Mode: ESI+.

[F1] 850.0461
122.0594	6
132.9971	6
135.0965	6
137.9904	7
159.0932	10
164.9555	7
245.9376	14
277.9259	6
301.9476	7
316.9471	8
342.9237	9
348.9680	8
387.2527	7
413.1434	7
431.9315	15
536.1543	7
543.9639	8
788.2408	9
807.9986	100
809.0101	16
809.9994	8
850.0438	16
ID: Losses from the precursor: C3H6 to 807.9986. Low-mass fragments fit 122.0594 C7H8NO+. Eluted at 249 s.

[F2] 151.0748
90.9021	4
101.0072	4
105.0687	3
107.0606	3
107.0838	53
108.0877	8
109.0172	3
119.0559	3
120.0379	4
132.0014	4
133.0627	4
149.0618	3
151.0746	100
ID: The ion is C9H11O2+. A better scan would help confirm this. Eluted at 246 s.

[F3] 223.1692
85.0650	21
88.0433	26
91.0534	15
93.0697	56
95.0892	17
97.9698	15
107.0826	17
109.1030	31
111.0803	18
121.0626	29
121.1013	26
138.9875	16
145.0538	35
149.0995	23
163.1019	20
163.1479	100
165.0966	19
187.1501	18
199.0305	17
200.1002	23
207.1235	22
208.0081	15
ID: The ion is C14H23O2+. Some main peaks are unassigned, so the spectrum may be mixed. Eluted at 247 s.

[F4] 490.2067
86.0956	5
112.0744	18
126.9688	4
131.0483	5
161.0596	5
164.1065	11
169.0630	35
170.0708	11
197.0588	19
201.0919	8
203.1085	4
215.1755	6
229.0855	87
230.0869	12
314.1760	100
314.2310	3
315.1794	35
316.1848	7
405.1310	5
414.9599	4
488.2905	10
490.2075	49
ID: Ion formula probably C25H32NO9+. A better scan would help confirm this. Confidence 0.81. Eluted at 250 s.
Fragment ions: 490.2075 = C25H32NO9+ precursor; 405.1310 = C24H21O6+ loss of CH11NO3; 229.0855 = C14H13O3+; 197.0588 = C13H9O2+; 164.1065 = C10H14NO+; 161.0596 = C10H9O2+; 131.0483 = C9H7O+; 112.0744 = C6H10NO+; 86.0956 = C5H12N+

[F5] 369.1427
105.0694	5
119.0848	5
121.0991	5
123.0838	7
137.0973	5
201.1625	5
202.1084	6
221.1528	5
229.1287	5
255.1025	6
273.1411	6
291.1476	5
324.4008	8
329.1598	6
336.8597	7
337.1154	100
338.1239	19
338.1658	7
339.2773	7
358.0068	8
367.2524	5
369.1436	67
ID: Ion formula probably C19H30BrO2+. Confidence 0.64. Eluted at 251 s.
Structure candidates for C19H29BrO2 [M+H]+, most likely first: methyl (5E,17E)-18-bromooctadeca-5,17-dien-15-ynoate, COC(=O)CCCC=CCCCCCCCCC#CC=CBr 0.39; methyl 18-bromooctadeca-5,17-dien-7-ynoate, COC(=O)CCCC=CC#CCCCCCCCCC=CBr 0.04; other 0.57
Fragment ions: 369.1436 = C19H30BrO2+ precursor; 338.1239 = C18H27BrO+•; 337.1154 = C18H26BrO+ loss of CH4O; 221.1528 = C14H21O2+; 201.1625 = C15H21+; 119.0848 = C9H11+; 105.0694 = C8H9+

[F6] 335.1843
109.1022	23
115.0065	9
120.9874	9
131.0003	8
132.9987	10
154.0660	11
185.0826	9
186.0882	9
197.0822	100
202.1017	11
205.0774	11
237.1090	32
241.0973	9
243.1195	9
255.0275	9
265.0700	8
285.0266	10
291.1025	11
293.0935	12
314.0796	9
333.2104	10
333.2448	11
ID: Ion formula probably C19H27O5+. A better scan would help confirm this. Eluted at 243 s.

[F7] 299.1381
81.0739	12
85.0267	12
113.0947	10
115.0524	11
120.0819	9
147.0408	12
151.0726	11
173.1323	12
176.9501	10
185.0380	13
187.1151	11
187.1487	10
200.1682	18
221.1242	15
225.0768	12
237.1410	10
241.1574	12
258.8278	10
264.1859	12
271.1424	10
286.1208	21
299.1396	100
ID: Ion formula probably C17H19N2O3+. A better scan would help confirm this. Some main peaks are unassigned, so the spectrum may be mixed. Eluted at 244 s.

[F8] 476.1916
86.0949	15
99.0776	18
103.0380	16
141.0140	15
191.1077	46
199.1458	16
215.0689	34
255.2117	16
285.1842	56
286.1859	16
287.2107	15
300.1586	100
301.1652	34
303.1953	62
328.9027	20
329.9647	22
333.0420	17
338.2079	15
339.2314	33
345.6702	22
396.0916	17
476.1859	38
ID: Ion formula probably C24H30NO9+. Eluted at 240 s.

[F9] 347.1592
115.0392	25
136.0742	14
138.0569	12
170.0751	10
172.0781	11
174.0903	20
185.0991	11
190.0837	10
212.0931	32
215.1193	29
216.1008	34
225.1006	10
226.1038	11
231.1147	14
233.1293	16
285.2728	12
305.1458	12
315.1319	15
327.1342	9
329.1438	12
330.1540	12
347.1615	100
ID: Losses from the precursor: CH4O to 315.1319. Low-mass fragments fit 115.0392 C5H7O3+. Eluted at 248 s.

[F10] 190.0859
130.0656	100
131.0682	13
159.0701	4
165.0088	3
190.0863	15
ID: Likely formula C11H11NO2 ([M+H]+, ion C11H12NO2+). A better scan would help confirm this. Confidence 0.88. Eluted at 247 s.
Fragment ions: 190.0863 = C11H12NO2+ precursor; 130.0656 = C9H8N+ loss of C2H4O2

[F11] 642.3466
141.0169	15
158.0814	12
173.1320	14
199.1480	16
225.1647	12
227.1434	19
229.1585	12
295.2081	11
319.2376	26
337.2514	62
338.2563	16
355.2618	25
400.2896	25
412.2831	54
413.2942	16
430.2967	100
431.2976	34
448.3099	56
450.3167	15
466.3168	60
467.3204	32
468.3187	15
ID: The ion is C32H52NO12+. Class: Steroids and steroid derivatives. Confidence 0.97. Eluted at 250 s.
Fragment ions: 467.3204 = C23H47O9+; 466.3168 = C26H44NO6+; 412.2831 = C26H38NO3+; 355.2618 = C24H35O2+; 337.2514 = C24H33O+; 229.1585 = C16H21O+; 227.1434 = C16H19O+; 199.1480 = C15H19+; 173.1320 = C13H17+; 158.0814 = C7H12NO3+; 141.0169 = C6H5O4+

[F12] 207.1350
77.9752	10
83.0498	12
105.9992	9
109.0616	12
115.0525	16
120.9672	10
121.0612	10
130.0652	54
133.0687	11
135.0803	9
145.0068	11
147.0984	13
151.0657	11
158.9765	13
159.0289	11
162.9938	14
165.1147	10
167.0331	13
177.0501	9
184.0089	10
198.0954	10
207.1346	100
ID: Low-mass fragments fit 135.0803 C9H11O+. Eluted at 245 s.

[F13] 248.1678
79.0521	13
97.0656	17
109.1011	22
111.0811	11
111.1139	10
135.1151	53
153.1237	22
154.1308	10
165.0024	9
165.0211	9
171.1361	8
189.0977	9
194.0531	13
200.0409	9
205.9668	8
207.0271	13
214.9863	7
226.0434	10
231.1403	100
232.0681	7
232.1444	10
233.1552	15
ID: Ion formula probably C12H26NO2S+. Eluted at 245 s.

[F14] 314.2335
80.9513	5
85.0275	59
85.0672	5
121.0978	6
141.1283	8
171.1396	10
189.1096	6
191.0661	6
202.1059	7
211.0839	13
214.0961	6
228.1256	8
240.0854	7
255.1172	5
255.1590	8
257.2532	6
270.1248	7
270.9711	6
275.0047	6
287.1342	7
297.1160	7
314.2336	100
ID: The ion is C17H32NO4+. A better scan would help confirm this. Eluted at 254 s.

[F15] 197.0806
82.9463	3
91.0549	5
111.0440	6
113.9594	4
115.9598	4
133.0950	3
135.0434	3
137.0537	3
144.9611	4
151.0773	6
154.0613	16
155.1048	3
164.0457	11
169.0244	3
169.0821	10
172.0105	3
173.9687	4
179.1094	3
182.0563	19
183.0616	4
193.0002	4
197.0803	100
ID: Likely formula C10H12O4 ([M+H]+, ion C10H13O4+). Eluted at 242 s.

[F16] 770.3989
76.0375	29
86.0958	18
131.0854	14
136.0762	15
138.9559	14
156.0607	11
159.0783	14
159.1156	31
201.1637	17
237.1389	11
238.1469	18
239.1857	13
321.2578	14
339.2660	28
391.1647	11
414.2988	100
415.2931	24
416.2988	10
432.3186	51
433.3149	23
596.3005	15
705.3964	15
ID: Ion formula probably C38H60NO15+. A better scan would help confirm this. Confidence 0.78. Eluted at 247 s.
Fragment ions: 596.3005 = C27H48O14+•; 433.3149 = C23H45O7+; 414.2988 = C26H40NO3+; 339.2660 = C24H35O+; 321.2578 = C24H33+; 201.1637 = C15H21+; 159.1156 = C12H15+; 131.0854 = C10H11+

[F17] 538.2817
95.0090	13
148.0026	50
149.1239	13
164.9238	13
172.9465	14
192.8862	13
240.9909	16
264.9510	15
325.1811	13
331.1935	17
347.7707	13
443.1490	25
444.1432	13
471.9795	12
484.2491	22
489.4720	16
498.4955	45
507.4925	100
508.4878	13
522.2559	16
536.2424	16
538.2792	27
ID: The ion is C26H45NNaO7S+. A better scan would help confirm this. Some main peaks are unassigned, so the spectrum may be mixed. Eluted at 260 s.

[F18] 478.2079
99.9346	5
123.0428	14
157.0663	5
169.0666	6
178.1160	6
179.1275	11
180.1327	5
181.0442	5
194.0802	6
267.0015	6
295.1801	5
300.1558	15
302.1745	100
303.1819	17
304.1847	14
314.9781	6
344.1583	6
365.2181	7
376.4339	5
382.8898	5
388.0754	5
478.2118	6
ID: Ion formula probably C24H32NO9+. A better scan would help confirm this. Confidence 0.77. Eluted at 249 s.
Fragment ions: 303.1819 = C18H25NO3+•; 302.1745 = C18H24NO3+; 300.1558 = C15H24O6+•; 194.0802 = C10H12NO3+; 179.1275 = C8H19O4+; 123.0428 = C7H7O2+

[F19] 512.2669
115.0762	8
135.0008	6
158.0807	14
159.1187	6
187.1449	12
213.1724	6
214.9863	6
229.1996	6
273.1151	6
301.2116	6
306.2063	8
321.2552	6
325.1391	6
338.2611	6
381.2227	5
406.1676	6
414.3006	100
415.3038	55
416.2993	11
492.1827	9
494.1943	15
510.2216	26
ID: Ion formula probably C26H42NO7S+. Eluted at 255 s.

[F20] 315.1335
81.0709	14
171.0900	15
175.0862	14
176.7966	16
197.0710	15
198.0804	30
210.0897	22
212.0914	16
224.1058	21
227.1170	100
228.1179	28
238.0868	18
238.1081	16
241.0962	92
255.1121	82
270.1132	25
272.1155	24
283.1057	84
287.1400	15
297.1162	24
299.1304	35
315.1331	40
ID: Ion formula probably C17H19N2O4+. Eluted at 252 s.

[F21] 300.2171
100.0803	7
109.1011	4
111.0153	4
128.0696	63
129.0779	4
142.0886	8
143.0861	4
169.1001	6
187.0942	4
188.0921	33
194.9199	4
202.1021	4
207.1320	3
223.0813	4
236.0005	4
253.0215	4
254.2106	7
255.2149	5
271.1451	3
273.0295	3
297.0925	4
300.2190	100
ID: Losses from the precursor: CH2O2 to 254.2106. Low-mass fragments fit 109.1011 C8H13+. Eluted at 257 s.

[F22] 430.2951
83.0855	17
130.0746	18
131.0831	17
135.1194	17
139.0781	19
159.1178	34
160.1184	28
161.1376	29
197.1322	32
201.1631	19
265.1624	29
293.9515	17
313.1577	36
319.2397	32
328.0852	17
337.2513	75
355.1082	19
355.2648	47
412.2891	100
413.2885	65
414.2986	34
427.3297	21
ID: Low-mass fragments fit 83.0855 C6H11+. Eluted at 245 s.

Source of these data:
Organism or sample type: Homo sapiens
Mass spectrometer: maXis 4G
Preparation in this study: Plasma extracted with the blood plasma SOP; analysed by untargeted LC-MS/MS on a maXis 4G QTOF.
Clinical group: liver cirrhosis
Material: blood plasma
Dataset: Nobel twin study blood plasma
Tags: blood, serum, twins, NAFLD, Cirrhosis
